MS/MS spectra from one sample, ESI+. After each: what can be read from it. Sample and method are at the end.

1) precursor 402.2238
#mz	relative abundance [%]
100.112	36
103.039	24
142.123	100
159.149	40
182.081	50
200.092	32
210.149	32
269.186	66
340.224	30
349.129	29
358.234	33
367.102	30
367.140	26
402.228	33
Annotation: Best ion formula, uncertain: C18H32N3O7+. RT 3.6 min.
Peak formulas, by exact mass: 402.228 = C18H32N3O7+ precursor | 358.234 = C17H32N3O5+ | 340.224 = C17H30N3O4+ | 269.186 = C14H25N2O3+ | 210.149 = C12H20NO2+ | 200.092 = C9H14NO4+ | 182.081 = C9H12NO3+ | 159.149 = C8H19N2O+ | 142.123 = C8H16NO+ | 103.039 = C4H7O3+ | 100.112 = C6H14N+

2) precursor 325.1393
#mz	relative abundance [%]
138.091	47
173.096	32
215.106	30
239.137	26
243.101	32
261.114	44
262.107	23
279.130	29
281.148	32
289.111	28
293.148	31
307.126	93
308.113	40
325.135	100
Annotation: Best ion formula, uncertain: C15H21N2O6+. RT 3.6 min.
Peak formulas, by exact mass: 308.113 = C15H18NO6+ | 262.107 = C14H16NO4+ | 215.106 = C14H15O2+ | 173.096 = C12H13O+ | 138.091 = C8H12NO+

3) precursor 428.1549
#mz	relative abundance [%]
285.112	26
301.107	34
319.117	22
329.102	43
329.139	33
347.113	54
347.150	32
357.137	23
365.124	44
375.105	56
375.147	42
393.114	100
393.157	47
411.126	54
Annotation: C19H26NO10+; most likely C19H22O10 as [M+NH4]+. No structure assigned. RT 3.6 min.
Peak formulas, by exact mass: 365.124 = C18H21O8+ | 347.113 = C18H19O7+ | 329.102 = C18H17O6+ | 301.107 = C17H17O5+ | 285.112 = C17H17O4+

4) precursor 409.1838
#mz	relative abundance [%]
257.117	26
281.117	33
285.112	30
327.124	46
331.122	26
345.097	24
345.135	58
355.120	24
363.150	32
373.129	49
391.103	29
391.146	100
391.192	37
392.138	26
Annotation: Ion formula C16H34KO9+; adduct and structure open. This ion alone may not settle the call. RT 3.6 min.

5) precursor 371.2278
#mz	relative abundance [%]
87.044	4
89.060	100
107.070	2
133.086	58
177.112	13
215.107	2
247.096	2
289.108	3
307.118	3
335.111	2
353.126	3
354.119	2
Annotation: Tentatively Octaethylene glycol, OCCOCCOCCOCCOCCOCCOCCOCCO (C16H34O9, [M+H]+). RT 3.6 min.
Peak formulas, by exact mass: 177.112 = C8H17O4+ | 133.086 = C6H13O3+ | 89.060 = C4H9O2+ | 87.044 = C4H7O2+
Possible structures for C16H34O9 [M+H]+ (probability): Octaethylene glycol, OCCOCCOCCOCCOCCOCCOCCOCCO, p=0.64 | none of these, p=0.36

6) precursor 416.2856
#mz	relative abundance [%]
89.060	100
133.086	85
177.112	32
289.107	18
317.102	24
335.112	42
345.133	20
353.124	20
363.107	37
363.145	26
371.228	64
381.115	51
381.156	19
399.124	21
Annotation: Best ion formula, uncertain: C18H42NO9+. This scan alone may not settle the call. Much of the strong signal is not assigned to this ion. RT 3.6 min.

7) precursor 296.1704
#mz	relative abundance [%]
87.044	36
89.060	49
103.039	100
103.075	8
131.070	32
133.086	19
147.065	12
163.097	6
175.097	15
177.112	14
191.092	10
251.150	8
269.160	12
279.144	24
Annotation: Tentatively 1,4,7,10,13,16-hexaoxacyclooctadecan-2-one, O=C1COCCOCCOCCOCCOCCO1 (C12H22O7, [M+NH4]+). RT 3.6 min.
Peak formulas, by exact mass: 279.144 = C12H23O7+ | 269.160 = C11H25O7+ | 251.150 = C11H23O6+ | 191.092 = C8H15O5+ | 177.112 = C8H17O4+ | 175.097 = C8H15O4+ | 163.097 = C7H15O4+ | 147.065 = C6H11O4+ | 133.086 = C6H13O3+ | 131.070 = C6H11O3+ | 103.075 = C5H11O2+ | 103.039 = C4H7O3+ | 89.060 = C4H9O2+ | 87.044 = C4H7O2+
Possible structures for C12H22O7 [M+NH4]+ (probability): 1,4,7,10,13,16-hexaoxacyclooctadecan-2-one, O=C1COCCOCCOCCOCCOCCO1, p=0.66 | none of these, p=0.34

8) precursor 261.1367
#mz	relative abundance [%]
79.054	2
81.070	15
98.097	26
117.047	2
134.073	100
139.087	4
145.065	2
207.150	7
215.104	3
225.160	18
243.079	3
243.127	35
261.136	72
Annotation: Best ion formula, uncertain: C12H22ClN2O2+. RT 3.6 min.
Peak formulas, by exact mass: 261.136 = C12H22ClN2O2+ precursor | 243.127 = C12H20ClN2O+ | 225.160 = C12H21N2O2+ | 207.150 = C12H19N2O+ | 139.087 = C7H11N2O+ | 134.073 = C6H13ClN+ | 98.097 = C6H12N+ | 81.070 = C6H9+

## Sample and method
Source given for the study: environmental samples
Acquired on: Q Exactive
Material: seawater dissolved organic matter extract
Extract: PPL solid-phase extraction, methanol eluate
Setting: dark incubation experiment
Data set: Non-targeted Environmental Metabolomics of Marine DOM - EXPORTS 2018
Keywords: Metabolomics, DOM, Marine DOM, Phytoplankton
